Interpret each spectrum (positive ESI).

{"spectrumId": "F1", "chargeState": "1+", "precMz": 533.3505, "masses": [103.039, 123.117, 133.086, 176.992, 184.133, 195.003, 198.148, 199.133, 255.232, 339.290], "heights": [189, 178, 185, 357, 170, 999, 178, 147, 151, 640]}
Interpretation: Small ions: 123.117 C9H15+, 103.039 C4H7O3+. RT = 17.3 min

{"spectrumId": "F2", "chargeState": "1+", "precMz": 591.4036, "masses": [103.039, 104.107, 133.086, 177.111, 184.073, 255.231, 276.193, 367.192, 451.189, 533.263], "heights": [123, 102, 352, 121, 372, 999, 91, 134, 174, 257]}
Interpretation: Small ions: 104.107 C5H14NO+, 103.039 C4H7O3+. RT = 17.5 min

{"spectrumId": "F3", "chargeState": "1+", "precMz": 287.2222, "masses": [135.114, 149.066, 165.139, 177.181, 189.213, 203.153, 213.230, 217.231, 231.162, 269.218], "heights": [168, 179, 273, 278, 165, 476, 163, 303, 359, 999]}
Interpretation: Best ion formula, uncertain: C16H31O4+. A better scan would help confirm this. Some main peaks are unassigned, so the spectrum may be mixed. RT = 17.8 min

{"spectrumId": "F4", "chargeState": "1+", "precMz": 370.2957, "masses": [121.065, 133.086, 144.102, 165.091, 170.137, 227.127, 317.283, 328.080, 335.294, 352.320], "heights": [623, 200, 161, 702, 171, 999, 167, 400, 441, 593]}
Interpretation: Candidate ion formulas, none certain: C21H40NO4+ (score 0.25, explains 63%). RT = 17.8 min

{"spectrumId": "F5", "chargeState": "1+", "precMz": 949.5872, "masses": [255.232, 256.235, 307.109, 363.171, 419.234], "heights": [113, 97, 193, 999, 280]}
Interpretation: Best ion formula, uncertain: C56H87O8P2+. (p = 0.83). RT = 17.9 min.
Peak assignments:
255.232 C16H31O2+
Possible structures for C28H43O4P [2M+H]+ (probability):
bis(2,4-ditert-butylphenyl) hydrogen phosphate, CC(C)(C)c1ccc(OP(=O)(O)Oc2ccc(C(C)(C)C)cc2C(C)(C)C)c(C(C)(C)C)c1: 0.30
bis(2,6-ditert-butylphenyl) hydrogen phosphate, CC(C)(C)c1cccc(C(C)(C)C)c1OP(=O)(O)Oc1c(C(C)(C)C)cccc1C(C)(C)C: 0.08
bis(2,3-ditert-butylphenyl) hydrogen phosphate, CC(C)(C)c1cccc(OP(=O)(O)Oc2cccc(C(C)(C)C)c2C(C)(C)C)c1C(C)(C)C: 0.04
none of these: 0.58

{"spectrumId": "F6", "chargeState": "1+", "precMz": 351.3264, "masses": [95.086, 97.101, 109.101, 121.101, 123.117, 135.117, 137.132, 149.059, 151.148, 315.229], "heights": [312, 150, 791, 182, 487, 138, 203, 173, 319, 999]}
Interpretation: Ion C23H43O2+, likely [M+H]+ of C23H42O2; structure open. (p = 0.81). RT = 18.0 min.
Peak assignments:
151.148 C11H19+
137.132 C10H17+
135.117 C10H15+
123.117 C9H15+
121.101 C9H13+
109.101 C8H13+
97.101 C7H13+
95.086 C7H11+

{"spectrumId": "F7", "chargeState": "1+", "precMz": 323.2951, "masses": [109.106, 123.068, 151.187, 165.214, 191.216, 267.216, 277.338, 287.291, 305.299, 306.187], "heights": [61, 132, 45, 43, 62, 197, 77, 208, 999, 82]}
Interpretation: Ion formula C21H39O2+; adduct and structure open. A better scan would help confirm this. Some main peaks are unassigned, so the spectrum may be mixed. RT = 18.1 min

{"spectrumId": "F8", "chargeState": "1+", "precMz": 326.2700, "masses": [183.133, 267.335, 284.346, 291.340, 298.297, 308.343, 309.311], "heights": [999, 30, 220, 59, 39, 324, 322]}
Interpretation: Best ion formula, uncertain: C19H36NO3+. A better scan would help confirm this. Some main peaks are unassigned, so the spectrum may be mixed. RT = 18.2 min

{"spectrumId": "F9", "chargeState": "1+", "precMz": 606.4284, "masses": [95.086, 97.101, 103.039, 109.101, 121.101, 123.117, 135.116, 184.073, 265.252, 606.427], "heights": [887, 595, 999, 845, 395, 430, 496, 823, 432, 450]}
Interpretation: Candidate ion formulas, none certain: C35H61NO5P+ (score 0.14, explains 93%). Small ions: 135.116 C10H15+, 123.117 C9H15+, 121.101 C9H13+, 109.101 C8H13+, 103.039 C4H7O3+, 97.101 C7H13+, 95.086 C7H11+. RT = 18.2 min

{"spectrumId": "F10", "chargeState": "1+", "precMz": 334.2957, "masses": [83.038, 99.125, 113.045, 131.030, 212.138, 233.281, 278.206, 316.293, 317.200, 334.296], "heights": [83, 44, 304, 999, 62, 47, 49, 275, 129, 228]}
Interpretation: Best ion formula, uncertain: C18H40NO4+. A better scan would help confirm this. Some main peaks are unassigned, so the spectrum may be mixed. RT = 18.3 min

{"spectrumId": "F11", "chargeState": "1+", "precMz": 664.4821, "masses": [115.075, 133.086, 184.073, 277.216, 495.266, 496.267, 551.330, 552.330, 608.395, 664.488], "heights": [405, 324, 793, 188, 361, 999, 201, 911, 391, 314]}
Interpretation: Not annotated. RT = 18.4 min

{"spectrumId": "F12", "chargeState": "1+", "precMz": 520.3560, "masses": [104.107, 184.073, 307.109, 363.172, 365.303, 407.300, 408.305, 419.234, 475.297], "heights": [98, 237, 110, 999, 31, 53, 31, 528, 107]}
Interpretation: Best ion formula, uncertain: C30H51NO4P+. (p = 0.75). RT = 18.4 min.
Peak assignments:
475.297 C28H44O4P+
419.234 C24H36O4P+
363.172 C20H28O4P+
307.109 C16H20O4P+
184.073 C5H15NO4P+

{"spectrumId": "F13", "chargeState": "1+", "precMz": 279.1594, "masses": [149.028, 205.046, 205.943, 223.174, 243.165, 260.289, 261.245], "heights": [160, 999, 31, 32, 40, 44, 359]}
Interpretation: Ion formula C16H23O4+; adduct and structure open. A better scan would help confirm this. Some main peaks are unassigned, so the spectrum may be mixed. RT = 18.5 min

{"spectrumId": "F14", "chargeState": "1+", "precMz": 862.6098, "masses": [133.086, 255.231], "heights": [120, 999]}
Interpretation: Tentatively CCCCCCCCCCCCCC(=O)OCCOCCOCCOCCOCCOCCOCCOCCOCCOCCOCCOCCOCCOCCO or a related isomer (C42H84O16, [M+NH4]+). Likely class: Fatty Acyls. (p = 0.52). RT = 18.6 min.
Peak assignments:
255.231 C16H31O2+
133.086 C6H13O3+
Possible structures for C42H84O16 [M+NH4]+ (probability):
CCCCCCCCCCCCCC(=O)OCCOCCOCCOCCOCCOCCOCCOCCOCCOCCOCCOCCOCCOCCO: 0.45
none of these: 0.55

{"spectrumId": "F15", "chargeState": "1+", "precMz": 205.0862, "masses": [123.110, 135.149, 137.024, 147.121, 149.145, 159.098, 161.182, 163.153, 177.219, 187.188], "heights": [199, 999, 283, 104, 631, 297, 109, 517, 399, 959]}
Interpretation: Ion formula C12H13O3+; adduct and structure open. A better scan would help confirm this. Some main peaks are unassigned, so the spectrum may be mixed. RT = 18.7 min

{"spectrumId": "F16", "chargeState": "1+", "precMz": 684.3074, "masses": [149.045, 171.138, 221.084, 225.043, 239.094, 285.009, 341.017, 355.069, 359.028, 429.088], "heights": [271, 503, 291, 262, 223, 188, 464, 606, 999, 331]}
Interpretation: Reads as siloxane background ion. (p = 0.95). RT = 18.7 min

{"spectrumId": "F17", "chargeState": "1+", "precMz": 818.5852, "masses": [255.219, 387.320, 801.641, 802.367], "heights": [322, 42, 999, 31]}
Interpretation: Ion formula C40H84NO15+; adduct and structure open. A better scan would help confirm this. Some main peaks are unassigned, so the spectrum may be mixed. RT = 18.8 min

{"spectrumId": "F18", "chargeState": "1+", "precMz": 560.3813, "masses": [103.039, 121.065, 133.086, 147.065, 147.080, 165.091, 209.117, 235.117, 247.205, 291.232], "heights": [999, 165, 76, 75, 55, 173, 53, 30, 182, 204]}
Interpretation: Tentatively CCCCCCCCCc1ccc(OCCOCCOCCOCCOCCOCCOCC(=O)O)cc1 or a related isomer (C29H50O9, [M+NH4]+). (p = 0.50). RT = 18.8 min.
Peak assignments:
291.232 C19H31O2+
247.205 C17H27O+
209.117 C12H17O3+
165.091 C10H13O2+
147.080 C10H11O+
147.065 C6H11O4+
133.086 C6H13O3+
121.065 C8H9O+
103.039 C4H7O3+
Possible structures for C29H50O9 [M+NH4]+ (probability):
CCCCCCCCCc1ccc(OCCOCCOCCOCCOCCOCCOCC(=O)O)cc1: 0.13
CCC(C)CCC(CC)c1ccc(OCCOCCOCCOCCOCCOCCOCC(=O)O)cc1: 0.06
none of these: 0.81

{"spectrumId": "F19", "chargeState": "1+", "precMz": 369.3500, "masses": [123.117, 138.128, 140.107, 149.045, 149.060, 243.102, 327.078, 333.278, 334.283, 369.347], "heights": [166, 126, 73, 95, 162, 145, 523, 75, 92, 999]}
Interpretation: Small ions: 138.128 C9H16N+, 123.117 C9H15+. RT = 18.8 min

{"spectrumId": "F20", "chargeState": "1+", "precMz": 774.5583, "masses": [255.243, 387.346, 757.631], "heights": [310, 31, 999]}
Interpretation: Ion formula C38H80NO14+; adduct and structure open. A better scan would help confirm this. Some main peaks are unassigned, so the spectrum may be mixed. RT = 18.9 min

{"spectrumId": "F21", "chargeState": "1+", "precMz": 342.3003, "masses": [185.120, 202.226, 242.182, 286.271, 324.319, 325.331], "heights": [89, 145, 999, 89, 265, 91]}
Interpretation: Ion formula C20H40NO3+; adduct and structure open. A better scan would help confirm this. Some main peaks are unassigned, so the spectrum may be mixed. RT = 19.1 min

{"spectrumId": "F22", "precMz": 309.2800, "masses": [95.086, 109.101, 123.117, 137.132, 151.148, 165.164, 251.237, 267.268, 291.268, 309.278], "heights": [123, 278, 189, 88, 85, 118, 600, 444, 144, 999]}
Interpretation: Ion C20H37O2+, likely [M+H]+ of C20H36O2; structure open. (p = 0.82). RT = 19.1 min.
Peak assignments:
309.278 C20H37O2+ precursor
291.268 C20H35O+
267.268 C18H35O+
251.237 C17H31O+
165.164 C12H21+
151.148 C11H19+
137.132 C10H17+
123.117 C9H15+
109.101 C8H13+
95.086 C7H11+

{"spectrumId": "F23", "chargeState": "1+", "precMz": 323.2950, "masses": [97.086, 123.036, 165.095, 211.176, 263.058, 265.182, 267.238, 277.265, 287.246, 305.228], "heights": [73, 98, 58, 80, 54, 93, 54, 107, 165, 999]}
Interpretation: Ion formula C21H39O2+; adduct and structure open. A better scan would help confirm this. Some main peaks are unassigned, so the spectrum may be mixed. RT = 19.1 min

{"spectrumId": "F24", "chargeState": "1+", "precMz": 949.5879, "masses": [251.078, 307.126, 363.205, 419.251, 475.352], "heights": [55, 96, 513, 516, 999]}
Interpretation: Best ion formula, uncertain: C56H87O8P2+. A better scan would help confirm this. (p = 0.74). RT = 19.5 min.
Peak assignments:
363.205 C14H37O6P2+
Possible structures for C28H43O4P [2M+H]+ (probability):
bis(2,4-ditert-butylphenyl) hydrogen phosphate, CC(C)(C)c1ccc(OP(=O)(O)Oc2ccc(C(C)(C)C)cc2C(C)(C)C)c(C(C)(C)C)c1: 0.29
bis(2,6-ditert-butylphenyl) hydrogen phosphate, CC(C)(C)c1cccc(C(C)(C)C)c1OP(=O)(O)Oc1c(C(C)(C)C)cccc1C(C)(C)C: 0.03
none of these: 0.68

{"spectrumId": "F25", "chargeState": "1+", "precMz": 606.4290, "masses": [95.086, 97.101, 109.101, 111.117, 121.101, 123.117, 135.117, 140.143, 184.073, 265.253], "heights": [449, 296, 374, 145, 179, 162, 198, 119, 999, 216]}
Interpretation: Small ions: 140.143 C9H18N+, 135.117 C10H15+, 123.117 C9H15+, 121.101 C9H13+, 111.117 C8H15+, 109.101 C8H13+, 97.101 C7H13+, 95.086 C7H11+. RT = 19.6 min

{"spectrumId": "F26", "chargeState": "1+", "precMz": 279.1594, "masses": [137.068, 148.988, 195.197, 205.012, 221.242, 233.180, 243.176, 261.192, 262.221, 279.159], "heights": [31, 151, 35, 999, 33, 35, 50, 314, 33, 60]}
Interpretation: Ion formula C16H23O4+; adduct and structure open. A better scan would help confirm this. Some main peaks are unassigned, so the spectrum may be mixed. RT = 19.7 min

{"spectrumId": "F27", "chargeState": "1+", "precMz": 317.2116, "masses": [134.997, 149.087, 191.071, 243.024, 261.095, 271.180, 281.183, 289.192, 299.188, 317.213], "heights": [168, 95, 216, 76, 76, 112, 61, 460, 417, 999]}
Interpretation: Ion formula C20H29O3+; adduct and structure open. A better scan would help confirm this. RT = 19.9 min

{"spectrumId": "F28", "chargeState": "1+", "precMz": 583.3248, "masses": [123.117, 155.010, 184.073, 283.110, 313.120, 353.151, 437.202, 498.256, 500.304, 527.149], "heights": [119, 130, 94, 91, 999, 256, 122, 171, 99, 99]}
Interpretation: Small ions: 123.117 C9H15+. RT = 19.9 min

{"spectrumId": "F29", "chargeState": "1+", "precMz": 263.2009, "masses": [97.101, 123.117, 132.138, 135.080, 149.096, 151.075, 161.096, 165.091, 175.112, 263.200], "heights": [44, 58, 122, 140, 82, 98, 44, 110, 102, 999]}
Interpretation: Ion C17H27O2+, likely [M+H]+ of C17H26O2; structure open. (p = 0.76). RT = 20.1 min.
Peak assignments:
263.200 C17H27O2+ precursor
175.112 C12H15O+
165.091 C10H13O2+
161.096 C11H13O+
151.075 C9H11O2+
149.096 C10H13O+
135.080 C9H11O+
123.117 C9H15+
97.101 C7H13+

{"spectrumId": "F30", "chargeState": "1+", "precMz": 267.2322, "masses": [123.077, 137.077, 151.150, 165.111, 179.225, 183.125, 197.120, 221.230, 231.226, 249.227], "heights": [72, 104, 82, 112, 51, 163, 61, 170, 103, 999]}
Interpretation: Ion formula C17H31O2+; adduct and structure open. A better scan would help confirm this. Some main peaks are unassigned, so the spectrum may be mixed. RT = 20.4 min

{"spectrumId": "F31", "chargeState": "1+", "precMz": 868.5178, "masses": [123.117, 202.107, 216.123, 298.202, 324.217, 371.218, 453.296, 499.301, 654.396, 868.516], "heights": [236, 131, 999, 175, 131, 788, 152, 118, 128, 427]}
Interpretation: Small ions: 123.117 C9H15+. RT = 20.7 min

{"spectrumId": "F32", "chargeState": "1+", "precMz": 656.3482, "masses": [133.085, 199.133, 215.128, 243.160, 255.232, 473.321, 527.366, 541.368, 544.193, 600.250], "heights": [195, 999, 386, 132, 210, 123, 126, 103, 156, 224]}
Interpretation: No confident match or formula. RT = 20.8 min

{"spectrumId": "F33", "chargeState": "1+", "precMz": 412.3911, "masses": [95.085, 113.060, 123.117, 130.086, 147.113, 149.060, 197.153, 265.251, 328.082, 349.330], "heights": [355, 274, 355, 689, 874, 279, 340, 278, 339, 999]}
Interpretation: Small ions: 123.117 C9H15+, 95.085 C7H11+. RT = 20.8 min

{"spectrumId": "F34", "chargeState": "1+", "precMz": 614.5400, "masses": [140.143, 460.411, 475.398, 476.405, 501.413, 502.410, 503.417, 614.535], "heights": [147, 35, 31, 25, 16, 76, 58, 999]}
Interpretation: Reads as inorganic or metal-containing ion. A better scan would help confirm this. (p = 0.65). RT = 20.9 min

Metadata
Sample origin: Homo sapiens
Acquired on: LTQ Orbitrap Velos
Preparation in this study: MPLEx chloroform/methanol extraction of cells, lipid (organic) phase dried; LC-MS/MS lipidomics in positive mode on a C18 HSS T3 column, LTQ Orbitrap Velos.
Run details: material: primary lung fibroblasts; time: 48 h; treatment: mock infection (control); method: lipidomics LC-MS/MS, HSST3 column, positive mode
Dataset: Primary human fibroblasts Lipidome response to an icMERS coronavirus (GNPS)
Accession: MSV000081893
